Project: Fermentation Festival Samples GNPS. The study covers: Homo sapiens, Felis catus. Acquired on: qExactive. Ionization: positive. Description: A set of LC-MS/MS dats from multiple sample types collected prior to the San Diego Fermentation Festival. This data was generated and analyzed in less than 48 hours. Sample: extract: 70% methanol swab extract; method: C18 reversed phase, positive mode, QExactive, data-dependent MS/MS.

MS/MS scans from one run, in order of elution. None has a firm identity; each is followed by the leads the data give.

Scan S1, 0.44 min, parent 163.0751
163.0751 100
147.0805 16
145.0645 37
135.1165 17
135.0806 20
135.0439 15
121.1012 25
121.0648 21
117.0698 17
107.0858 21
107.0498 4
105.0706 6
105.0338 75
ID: By mass alone: 135.0806 C9H11O+, 121.0648 C8H9O+, 117.0698 C9H9+, 107.0858 C8H11+, 105.0706 C8H9+. Formula: undetermined. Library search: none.

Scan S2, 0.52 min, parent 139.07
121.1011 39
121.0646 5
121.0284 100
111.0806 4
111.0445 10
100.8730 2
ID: Formula: undetermined. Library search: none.

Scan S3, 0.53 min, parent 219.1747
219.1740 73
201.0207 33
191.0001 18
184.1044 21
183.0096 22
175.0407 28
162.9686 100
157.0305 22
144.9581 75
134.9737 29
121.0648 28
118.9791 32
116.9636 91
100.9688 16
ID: By mass alone: 121.0648 C8H9O+. Formula: undetermined. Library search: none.

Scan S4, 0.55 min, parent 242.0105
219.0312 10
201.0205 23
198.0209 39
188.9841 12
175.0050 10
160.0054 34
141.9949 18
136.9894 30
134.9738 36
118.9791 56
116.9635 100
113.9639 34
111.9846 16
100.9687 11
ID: Likely inorganic or metal-containing ion. Estimated probability 0.80.

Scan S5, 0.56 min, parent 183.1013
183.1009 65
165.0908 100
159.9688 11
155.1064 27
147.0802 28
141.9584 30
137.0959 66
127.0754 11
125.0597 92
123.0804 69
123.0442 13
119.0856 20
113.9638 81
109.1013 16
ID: By mass alone: 155.1064 C9H15O2+, 137.0959 C9H13O+, 125.0597 C7H9O2+, 123.0804 C8H11O+, 119.0856 C9H11+. Formula: undetermined. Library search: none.

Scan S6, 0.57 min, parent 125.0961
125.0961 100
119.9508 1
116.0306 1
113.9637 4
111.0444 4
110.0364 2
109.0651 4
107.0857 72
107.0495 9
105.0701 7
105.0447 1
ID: By mass alone: 109.0651 C7H9O+, 107.0857 C8H11+. Formula: undetermined. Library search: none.

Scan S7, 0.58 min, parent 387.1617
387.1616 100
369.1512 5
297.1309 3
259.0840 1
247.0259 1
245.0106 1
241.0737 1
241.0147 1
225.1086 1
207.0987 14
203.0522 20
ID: Formula: undetermined. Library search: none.

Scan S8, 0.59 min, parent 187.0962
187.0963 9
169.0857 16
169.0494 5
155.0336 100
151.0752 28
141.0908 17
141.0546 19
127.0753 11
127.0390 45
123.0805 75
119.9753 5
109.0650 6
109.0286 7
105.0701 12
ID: By mass alone: 141.0908 C8H13O2+, 141.0546 C7H9O3+, 127.0753 C7H11O2+, 127.0390 C6H7O3+, 123.0805 C8H11O+. Formula: undetermined. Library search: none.

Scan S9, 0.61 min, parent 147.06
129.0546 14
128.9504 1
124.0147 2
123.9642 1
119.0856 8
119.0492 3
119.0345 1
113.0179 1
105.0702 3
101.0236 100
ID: Formula: undetermined. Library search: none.

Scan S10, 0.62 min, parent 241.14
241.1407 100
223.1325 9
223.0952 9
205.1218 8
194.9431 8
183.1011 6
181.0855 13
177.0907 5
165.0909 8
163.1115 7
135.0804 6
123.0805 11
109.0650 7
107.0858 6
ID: Formula: undetermined. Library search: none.

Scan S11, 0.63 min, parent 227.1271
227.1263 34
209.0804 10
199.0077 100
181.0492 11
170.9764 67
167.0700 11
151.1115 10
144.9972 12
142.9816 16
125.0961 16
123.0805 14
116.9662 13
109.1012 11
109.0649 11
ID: By mass alone: 151.1115 C10H15O+, 125.0961 C8H13O+, 123.0805 C8H11O+, 109.1012 C8H13+, 109.0649 C7H9O+. Formula: undetermined. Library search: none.

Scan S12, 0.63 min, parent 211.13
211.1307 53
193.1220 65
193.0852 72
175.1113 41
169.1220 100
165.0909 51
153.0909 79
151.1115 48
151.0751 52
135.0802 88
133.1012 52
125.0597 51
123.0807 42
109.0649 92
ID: By mass alone: 135.0802 C9H11O+. Formula: undetermined. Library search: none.

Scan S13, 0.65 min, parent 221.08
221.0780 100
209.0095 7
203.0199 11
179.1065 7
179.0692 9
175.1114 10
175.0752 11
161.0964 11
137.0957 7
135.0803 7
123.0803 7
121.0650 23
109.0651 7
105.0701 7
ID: By mass alone: 135.0803 C9H11O+, 123.0803 C8H11O+, 121.0650 C8H9O+, 109.0651 C7H9O+, 105.0701 C8H9+. Formula: undetermined. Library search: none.

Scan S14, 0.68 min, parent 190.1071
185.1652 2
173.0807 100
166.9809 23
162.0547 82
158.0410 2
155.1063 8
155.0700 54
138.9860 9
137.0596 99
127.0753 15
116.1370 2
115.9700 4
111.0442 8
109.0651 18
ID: By mass alone: 127.0753 C7H11O2+. Formula: undetermined. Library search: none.

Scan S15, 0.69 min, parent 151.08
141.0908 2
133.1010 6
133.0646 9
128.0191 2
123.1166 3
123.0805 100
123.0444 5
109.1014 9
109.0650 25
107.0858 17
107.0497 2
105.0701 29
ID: Formula: undetermined. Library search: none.

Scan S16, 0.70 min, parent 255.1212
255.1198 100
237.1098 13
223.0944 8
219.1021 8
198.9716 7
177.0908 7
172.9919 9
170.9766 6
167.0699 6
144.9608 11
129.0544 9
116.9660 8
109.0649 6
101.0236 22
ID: By mass alone: 129.0544 C6H9O3+, 109.0649 C7H9O+, 101.0236 C4H5O3+. Formula: undetermined. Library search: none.

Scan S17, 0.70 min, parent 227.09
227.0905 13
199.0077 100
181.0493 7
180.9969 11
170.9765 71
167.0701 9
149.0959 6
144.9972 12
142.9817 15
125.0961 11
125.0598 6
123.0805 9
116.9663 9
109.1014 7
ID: By mass alone: 149.0959 C10H13O+, 125.0961 C8H13O+, 125.0598 C7H9O2+, 123.0805 C8H11O+, 109.1014 C8H13+. Formula: undetermined. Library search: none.

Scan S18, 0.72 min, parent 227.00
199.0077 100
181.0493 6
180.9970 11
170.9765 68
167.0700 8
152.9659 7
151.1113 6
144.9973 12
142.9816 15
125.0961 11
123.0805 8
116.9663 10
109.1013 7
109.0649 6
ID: Formula: undetermined. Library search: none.

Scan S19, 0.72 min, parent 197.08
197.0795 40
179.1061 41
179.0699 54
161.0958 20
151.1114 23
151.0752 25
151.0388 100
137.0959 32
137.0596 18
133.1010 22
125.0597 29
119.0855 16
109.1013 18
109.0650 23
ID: By mass alone: 137.0959 C9H13O+, 125.0597 C7H9O2+, 119.0855 C9H11+, 109.1013 C8H13+, 109.0650 C7H9O+. Formula: undetermined. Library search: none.

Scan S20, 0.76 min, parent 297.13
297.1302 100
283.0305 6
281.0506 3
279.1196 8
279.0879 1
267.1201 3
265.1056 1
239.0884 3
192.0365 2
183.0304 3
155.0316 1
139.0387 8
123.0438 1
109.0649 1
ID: By mass alone: 109.0649 C7H9O+. Formula: undetermined. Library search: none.

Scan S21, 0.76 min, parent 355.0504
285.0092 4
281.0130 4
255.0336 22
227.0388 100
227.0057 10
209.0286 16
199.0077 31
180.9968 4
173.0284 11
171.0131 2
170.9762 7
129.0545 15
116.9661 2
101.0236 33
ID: By mass alone: 129.0545 C6H9O3+, 101.0236 C4H5O3+. Formula: undetermined. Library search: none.

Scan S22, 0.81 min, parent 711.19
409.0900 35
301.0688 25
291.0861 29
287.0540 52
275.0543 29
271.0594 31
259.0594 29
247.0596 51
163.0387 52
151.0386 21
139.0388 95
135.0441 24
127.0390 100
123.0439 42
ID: By mass alone: 139.0388 C7H7O3+, 127.0390 C6H7O3+, 123.0439 C7H7O2+. Formula: undetermined. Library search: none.

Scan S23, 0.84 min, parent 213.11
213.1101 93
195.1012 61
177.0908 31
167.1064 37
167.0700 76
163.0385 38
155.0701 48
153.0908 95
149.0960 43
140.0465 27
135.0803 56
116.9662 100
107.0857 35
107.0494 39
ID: By mass alone: 155.0701 C8H11O3+. Formula: undetermined. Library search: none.

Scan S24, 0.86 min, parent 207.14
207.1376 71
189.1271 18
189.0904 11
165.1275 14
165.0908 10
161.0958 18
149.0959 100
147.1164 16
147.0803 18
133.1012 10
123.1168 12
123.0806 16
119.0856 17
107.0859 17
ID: By mass alone: 165.1275 C11H17O+, 133.1012 C10H13+, 123.0806 C8H11O+, 119.0856 C9H11+, 107.0859 C8H11+. Formula: undetermined. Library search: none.

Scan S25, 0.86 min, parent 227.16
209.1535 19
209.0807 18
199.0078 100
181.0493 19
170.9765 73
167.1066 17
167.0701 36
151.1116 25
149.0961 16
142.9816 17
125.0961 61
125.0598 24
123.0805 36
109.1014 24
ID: Formula: undetermined. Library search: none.

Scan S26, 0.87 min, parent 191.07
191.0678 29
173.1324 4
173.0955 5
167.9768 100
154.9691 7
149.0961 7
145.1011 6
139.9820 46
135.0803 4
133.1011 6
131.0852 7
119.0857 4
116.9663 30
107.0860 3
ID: By mass alone: 131.0852 C10H11+. Formula: undetermined. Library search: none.

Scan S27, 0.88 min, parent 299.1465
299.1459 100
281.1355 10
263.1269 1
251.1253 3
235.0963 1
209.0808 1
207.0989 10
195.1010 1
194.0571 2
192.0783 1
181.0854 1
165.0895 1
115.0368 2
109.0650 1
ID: By mass alone: 109.0650 C7H9O+. Formula: undetermined. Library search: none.

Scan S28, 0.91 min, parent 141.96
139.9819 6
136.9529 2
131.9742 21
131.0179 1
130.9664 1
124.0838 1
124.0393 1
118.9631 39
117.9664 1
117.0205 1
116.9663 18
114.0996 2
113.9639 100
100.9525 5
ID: Likely inorganic or metal-containing ion. Estimated probability 0.80.

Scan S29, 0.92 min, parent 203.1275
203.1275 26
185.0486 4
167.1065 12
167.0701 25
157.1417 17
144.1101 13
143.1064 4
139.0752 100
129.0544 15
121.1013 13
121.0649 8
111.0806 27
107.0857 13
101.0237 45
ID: By mass alone: 129.0544 C6H9O3+, 111.0806 C7H11O+, 101.0237 C4H5O3+. Formula: undetermined. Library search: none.
